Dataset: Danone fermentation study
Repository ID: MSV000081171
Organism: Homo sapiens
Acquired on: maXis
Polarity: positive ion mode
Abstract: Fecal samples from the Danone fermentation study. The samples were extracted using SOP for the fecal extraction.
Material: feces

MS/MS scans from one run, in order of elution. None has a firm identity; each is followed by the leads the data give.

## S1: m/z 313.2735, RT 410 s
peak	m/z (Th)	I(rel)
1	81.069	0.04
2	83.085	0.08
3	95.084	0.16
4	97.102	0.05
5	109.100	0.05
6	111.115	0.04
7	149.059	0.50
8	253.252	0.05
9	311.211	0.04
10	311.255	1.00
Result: Tentative composition C19H37O3+. This scan alone may not settle the call.

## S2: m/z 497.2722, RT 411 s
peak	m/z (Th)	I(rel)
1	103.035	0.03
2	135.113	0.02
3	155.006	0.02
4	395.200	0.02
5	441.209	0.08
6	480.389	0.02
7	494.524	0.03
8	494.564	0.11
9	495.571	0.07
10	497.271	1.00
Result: Tentative composition C28H42NaO4S+. This scan alone may not settle the call.

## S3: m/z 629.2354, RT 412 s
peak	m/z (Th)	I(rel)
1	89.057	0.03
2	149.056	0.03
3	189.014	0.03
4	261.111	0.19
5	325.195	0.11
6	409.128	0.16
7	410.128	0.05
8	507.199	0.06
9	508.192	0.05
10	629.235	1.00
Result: Tentative composition C34H38NaO10+. Estimated probability 0.65.
Peak assignments: 325.195: C25H25+; 409.128: C23H21O7+; 629.235: C34H38NaO10+ (precursor)

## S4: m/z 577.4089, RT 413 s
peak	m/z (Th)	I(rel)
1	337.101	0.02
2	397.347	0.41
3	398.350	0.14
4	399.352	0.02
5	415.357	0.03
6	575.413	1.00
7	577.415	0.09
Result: Tentative composition C34H57O7+. This scan alone may not settle the call. Much of the strong signal is not assigned to this ion.

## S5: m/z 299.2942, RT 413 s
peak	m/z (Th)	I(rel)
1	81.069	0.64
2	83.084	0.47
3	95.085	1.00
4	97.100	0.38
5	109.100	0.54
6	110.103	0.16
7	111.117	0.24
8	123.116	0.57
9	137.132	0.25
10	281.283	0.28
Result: Ion formula C19H39O2+; adduct and structure open. This scan alone may not settle the call. Estimated probability 0.92.
Peak assignments: 95.085: C7H11+; 111.117: C8H15+ (C11H24O2 lost); 123.116: C9H15+ (C10H24O2 lost); 137.132: C10H17+ (C9H22O2 lost); 281.283: C19H37O+ (H2O lost)

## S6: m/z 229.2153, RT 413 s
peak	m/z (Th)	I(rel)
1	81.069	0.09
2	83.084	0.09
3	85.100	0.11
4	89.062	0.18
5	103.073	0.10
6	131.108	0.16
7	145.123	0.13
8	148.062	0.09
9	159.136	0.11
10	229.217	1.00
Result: Tentative composition C14H29O2+.

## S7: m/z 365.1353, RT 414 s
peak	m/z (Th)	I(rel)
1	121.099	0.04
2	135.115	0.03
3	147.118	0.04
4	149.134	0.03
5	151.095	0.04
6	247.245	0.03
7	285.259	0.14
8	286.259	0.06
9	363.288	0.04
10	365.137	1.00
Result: Tentative composition C20H22NaO5+.

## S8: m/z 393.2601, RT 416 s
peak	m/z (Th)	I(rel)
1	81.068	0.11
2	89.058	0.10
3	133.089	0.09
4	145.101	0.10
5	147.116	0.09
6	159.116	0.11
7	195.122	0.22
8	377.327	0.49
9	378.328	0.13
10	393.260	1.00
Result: Tentative composition C21H38NaO5+. This ion alone may not settle the call.

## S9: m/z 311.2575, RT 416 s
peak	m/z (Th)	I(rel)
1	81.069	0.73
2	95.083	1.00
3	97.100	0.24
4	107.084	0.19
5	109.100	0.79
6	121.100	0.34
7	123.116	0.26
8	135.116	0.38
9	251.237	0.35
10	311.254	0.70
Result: Losses from the precursor: C2H4O2 to 251.237. Low-mass fragments fit 135.116 C10H15+, 123.116 C9H15+, 121.100 C9H13+, 97.100 C7H13+, 81.069 C6H9+. Formula: undetermined. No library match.

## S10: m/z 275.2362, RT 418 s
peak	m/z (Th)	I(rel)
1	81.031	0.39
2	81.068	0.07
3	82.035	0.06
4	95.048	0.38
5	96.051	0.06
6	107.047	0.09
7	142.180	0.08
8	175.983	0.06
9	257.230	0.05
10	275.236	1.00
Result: Tentative composition C19H31O+.

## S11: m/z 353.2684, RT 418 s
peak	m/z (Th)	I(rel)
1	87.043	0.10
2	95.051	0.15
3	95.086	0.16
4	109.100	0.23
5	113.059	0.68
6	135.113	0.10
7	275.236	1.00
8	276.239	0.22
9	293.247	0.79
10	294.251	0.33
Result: Tentative composition C21H37O4+. This spectrum alone may not be enough to confirm it. Estimated probability 0.64.
Peak assignments: 87.043: C4H7O2+; 95.086: C7H11+; 113.059: C6H9O2+; 275.236: C19H31O+ (C2H6O3 lost); 293.247: C19H33O2+ (C2H4O2 lost)
Chance of each structure for C21H36O4 [M+H]+: Persenone C, CCC=CCCCCCCCCCC=CC(=O)CC(O)COC(C)=O (0.23); none of these (0.77)

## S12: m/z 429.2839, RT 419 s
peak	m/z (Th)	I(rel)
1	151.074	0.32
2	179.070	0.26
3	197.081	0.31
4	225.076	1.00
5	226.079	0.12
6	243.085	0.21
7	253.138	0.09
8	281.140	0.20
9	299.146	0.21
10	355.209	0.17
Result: C23H41O7+; most likely C23H40O7 as [M+H]+. No structure assigned. This scan alone may not settle the call. Estimated probability 0.89.
Peak assignments: 179.070: C10H11O3+; 197.081: C10H13O4+; 225.076: C11H13O5+; 243.085: C11H15O6+ (C12H26O lost); 355.209: C19H31O6+ (C4H10O lost)

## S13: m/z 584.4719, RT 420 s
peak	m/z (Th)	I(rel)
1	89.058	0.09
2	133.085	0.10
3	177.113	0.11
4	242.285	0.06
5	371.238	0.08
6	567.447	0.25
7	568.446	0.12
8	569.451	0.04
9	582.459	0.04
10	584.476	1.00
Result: Tentative composition C30H66NO9+.

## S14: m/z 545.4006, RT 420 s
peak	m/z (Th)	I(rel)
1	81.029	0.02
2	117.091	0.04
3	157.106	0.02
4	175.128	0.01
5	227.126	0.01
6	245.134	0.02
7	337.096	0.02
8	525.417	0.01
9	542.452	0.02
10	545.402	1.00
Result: Tentative composition C28H58NaO8+. This ion alone may not settle the call.

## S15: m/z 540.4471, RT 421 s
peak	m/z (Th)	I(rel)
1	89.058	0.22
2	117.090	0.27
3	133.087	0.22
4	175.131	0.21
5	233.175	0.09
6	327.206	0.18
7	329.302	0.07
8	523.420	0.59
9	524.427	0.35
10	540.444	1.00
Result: Tentative composition C28H62NO8+.
